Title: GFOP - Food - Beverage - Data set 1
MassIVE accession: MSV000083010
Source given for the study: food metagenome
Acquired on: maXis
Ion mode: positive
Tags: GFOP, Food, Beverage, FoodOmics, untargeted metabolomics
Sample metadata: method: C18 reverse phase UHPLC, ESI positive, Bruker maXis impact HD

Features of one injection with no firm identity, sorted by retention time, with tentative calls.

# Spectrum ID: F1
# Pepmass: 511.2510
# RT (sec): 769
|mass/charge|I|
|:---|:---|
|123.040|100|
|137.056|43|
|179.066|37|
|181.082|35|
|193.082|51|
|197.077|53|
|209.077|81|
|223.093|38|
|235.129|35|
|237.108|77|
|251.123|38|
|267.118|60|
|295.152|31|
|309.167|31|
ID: Best ion formula, uncertain: C22H35N6O8+. The call may need more than this one scan. (p = 0.60)

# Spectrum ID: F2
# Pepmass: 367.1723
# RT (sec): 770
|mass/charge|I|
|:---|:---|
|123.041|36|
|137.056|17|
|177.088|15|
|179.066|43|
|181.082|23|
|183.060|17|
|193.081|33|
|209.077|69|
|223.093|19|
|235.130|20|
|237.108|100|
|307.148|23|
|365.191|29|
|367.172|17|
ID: Best ion formula, uncertain: C17H28NaO7+. The call may need more than this one scan.

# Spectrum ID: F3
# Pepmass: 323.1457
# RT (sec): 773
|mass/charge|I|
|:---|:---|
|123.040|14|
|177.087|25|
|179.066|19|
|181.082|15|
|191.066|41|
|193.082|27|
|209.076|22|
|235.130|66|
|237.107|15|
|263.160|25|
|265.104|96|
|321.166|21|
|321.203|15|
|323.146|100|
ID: Ion formula C15H24NaO6+; adduct and structure open. A better scan would help confirm this.

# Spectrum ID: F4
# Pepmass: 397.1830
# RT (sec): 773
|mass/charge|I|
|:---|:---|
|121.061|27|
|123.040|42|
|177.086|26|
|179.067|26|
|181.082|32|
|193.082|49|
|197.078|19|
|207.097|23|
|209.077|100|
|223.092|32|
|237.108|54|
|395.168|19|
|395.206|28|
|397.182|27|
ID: Ion formula C18H30NaO8+; adduct and structure open. A better scan would help confirm this.

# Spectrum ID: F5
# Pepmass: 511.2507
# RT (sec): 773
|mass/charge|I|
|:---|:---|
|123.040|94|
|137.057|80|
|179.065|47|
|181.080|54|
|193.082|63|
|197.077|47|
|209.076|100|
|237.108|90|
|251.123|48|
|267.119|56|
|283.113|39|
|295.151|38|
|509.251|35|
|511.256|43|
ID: Best ion formula, uncertain: C22H35N6O8+. The call may need more than this one scan. (p = 0.67).
Fragment ions: m/z 283.113 C9H19N2O8+

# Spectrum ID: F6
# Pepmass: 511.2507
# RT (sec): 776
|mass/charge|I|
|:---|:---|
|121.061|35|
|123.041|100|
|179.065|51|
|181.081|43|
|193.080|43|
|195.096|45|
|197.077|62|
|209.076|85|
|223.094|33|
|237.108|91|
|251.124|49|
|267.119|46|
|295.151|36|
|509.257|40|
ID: Best ion formula, uncertain: C22H35N6O8+. The call may need more than this one scan. (p = 0.76).
Ranked candidates for C22H34N6O8 [M+H]+: 52% CC(NC(=O)C1CCCN1C(=O)CNC(=O)C1CC(O)CN1C(=O)C1CCCN1C(=O)CN)C(=O)O | 48% other

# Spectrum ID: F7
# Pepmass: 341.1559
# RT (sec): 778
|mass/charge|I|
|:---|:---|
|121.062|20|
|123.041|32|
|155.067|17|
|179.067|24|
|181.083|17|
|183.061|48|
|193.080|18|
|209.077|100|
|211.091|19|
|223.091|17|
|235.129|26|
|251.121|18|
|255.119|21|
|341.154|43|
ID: Best ion formula, uncertain: C15H26NaO7+. This ion alone may not settle the call. (p = 0.61).
Fragment ions: m/z 155.067 C6H12NaO3+ | m/z 341.154 precursor

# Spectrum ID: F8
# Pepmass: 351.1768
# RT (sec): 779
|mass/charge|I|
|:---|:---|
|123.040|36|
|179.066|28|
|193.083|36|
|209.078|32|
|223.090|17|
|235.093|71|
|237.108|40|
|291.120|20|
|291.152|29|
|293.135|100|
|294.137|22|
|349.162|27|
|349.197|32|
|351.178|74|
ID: Ion C17H28NaO6+, likely [M+Na]+ of C17H28O6; structure open. (p = 0.83).
Fragment ions: m/z 235.093 C11H16NaO4+ | m/z 291.120 C14H20NaO5+ (loss of C3H8O) | m/z 293.135 C14H22NaO5+ (loss of C3H6O) | m/z 351.178 precursor

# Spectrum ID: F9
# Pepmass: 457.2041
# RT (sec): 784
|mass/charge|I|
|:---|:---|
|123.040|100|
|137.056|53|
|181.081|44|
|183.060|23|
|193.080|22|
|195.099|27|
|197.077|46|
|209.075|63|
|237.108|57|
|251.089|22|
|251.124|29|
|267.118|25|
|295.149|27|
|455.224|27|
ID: Best ion formula, uncertain: C20H34NaO10+. The call may need more than this one scan.

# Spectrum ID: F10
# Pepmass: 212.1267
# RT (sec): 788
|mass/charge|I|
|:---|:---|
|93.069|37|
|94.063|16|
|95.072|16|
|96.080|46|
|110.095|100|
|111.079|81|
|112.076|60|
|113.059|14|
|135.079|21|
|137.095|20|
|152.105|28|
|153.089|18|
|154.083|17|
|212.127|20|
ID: Ion formula C11H18NO3+; adduct and structure open. A better scan would help confirm this.

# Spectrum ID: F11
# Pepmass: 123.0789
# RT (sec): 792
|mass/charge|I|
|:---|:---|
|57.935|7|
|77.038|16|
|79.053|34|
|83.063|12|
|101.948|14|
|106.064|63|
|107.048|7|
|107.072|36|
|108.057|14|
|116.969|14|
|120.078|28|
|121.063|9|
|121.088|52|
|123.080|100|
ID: Low-mass fragments fit 77.038 C6H5+.

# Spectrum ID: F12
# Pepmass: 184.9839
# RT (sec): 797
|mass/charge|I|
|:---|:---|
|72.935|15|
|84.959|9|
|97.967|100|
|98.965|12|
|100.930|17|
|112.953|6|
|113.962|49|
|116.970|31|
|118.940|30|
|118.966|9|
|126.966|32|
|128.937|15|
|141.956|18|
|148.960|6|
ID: Likely inorganic or metal-containing ion. (p = 0.80)

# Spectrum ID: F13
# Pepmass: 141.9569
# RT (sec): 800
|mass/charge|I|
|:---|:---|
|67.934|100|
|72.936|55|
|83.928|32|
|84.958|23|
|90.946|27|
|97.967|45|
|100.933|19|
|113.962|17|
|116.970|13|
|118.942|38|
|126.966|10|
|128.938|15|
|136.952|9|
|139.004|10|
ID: Likely inorganic or metal-containing ion. (p = 0.80)

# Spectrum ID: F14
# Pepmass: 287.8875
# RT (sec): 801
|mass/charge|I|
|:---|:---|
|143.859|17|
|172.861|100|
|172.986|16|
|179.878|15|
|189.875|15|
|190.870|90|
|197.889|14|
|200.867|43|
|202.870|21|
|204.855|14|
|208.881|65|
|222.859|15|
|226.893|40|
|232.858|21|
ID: Likely inorganic or metal-containing ion. (p = 0.80)

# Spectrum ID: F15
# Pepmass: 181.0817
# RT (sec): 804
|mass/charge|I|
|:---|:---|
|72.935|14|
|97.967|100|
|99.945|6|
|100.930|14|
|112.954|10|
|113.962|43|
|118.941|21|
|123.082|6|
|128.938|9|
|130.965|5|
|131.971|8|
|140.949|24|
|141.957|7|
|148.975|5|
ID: Likely inorganic or metal-containing ion. (p = 0.80)
